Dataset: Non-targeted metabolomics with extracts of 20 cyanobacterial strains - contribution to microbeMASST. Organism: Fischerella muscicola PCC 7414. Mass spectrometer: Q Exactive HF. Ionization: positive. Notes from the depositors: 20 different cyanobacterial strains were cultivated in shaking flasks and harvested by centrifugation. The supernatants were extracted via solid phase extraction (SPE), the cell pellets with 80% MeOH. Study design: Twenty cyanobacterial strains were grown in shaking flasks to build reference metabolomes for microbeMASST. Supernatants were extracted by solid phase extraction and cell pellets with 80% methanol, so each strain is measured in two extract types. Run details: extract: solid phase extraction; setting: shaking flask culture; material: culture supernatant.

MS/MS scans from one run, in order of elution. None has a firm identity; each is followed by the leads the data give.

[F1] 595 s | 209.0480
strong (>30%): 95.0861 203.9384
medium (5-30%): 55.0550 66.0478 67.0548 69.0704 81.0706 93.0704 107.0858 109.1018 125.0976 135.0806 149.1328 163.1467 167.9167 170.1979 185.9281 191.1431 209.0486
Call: Reads as inorganic or metal-containing ion.

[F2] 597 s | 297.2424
strong (>30%): 57.0705 [C4H9+] 67.0548 [C5H7+] 69.0704 [C5H9+] 81.0704 [C6H9+] 95.0859 [C7H11+] 109.1016 [C8H13+] 121.1011 [C9H13+]
medium (5-30%): 55.0553 [C4H7+] 71.0503 [C4H7O+] 71.0864 [C5H11+] 79.0550 [C6H7+] 83.0867 [C6H11+] 85.0652 [C5H9O+] 93.0709 [C7H9+] 97.0659 [C6H9O+] 97.1022 [C7H13+] 107.0864 [C8H11+] 123.1178 [C9H15+] 125.0968 [C8H13O+] 131.0867 [C10H11+] 135.1179 [C10H15+] 147.1172 [C11H15+] 149.1331 [C11H17+] 161.1329 [C12H17+] 243.2114 [C18H27+] 267.0007 279.2337 283.0319
Call: A weak lead: FA 18:1;O2, C18H34O4, [M+H-H2O]+.

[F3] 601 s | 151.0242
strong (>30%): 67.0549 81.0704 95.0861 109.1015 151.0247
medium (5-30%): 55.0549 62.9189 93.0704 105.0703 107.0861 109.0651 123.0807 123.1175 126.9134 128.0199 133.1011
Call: No confident formula. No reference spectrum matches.

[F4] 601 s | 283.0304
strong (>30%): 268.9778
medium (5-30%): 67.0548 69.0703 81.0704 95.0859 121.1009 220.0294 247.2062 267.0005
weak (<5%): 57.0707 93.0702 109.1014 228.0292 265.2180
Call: Low-mass fragments fit 81.0704 C6H9+, 69.0703 C5H9+, 67.0548 C5H7+. No confident formula. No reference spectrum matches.

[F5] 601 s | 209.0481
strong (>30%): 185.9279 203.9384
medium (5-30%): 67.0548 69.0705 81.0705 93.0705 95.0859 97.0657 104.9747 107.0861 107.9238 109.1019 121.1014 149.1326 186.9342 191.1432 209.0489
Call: Reads as inorganic or metal-containing ion.

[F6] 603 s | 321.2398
strong (>30%): 321.2400 [C18H34NaO3+ precursor]
medium (5-30%): 67.0550 [C5H7+] 69.0707 [C5H9+] 81.0707 [C6H9+] 93.0704 [C7H9+] 95.0499 [C6H7O+] 95.0860 [C7H11+] 107.0858 [C8H11+] 109.1017 [C8H13+] 121.1012 [C9H13+] 123.1171 [C9H15+] 133.1008 [C10H13+] 135.1171 [C10H15+] 154.8046 177.1646 [C13H21+] 218.7903
Call: Best ion formula, uncertain: C18H34NaO3+. The call may need more than this one scan.
Ranked candidates for C18H34O3 [M+Na]+: FA 18:1+1O, CCCCCCCCC1OC1CCCCCCCC(=O)O: 0.15 | other: 0.85

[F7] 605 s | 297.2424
strong (>30%): 67.0549 [C5H7+] 81.0705 [C6H9+] 95.0860 [C7H11+] 109.1018 [C8H13+]
medium (5-30%): 55.0550 [C4H7+] 57.0706 [C4H9+] 69.0705 [C5H9+] 71.0498 [C4H7O+] 71.0861 [C5H11+] 79.0548 [C6H7+] 83.0859 [C6H11+] 85.0652 [C5H9O+] 93.0705 [C7H9+] 99.0808 [C6H11O+] 107.0859 [C8H11+] 121.1014 [C9H13+] 123.1168 [C9H15+] 125.0960 [C8H13O+] 127.1118 [C8H15O+] 133.1013 [C10H13+] 135.1169 [C10H15+] 147.1168 [C11H15+] 149.1318 193.1588 [C13H21O+] 220.2569 261.2203 279.2321 [C18H31O2+] 283.0307
Call: A weak lead: FA 18:1;O2, C18H34O4, [M+H-H2O]+.

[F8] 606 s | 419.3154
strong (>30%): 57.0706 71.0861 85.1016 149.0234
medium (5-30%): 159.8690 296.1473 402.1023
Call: Low-mass fragments fit 149.0234 C8H5O3+, 85.1016 C6H13+, 71.0861 C5H11+. No confident formula. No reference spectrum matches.
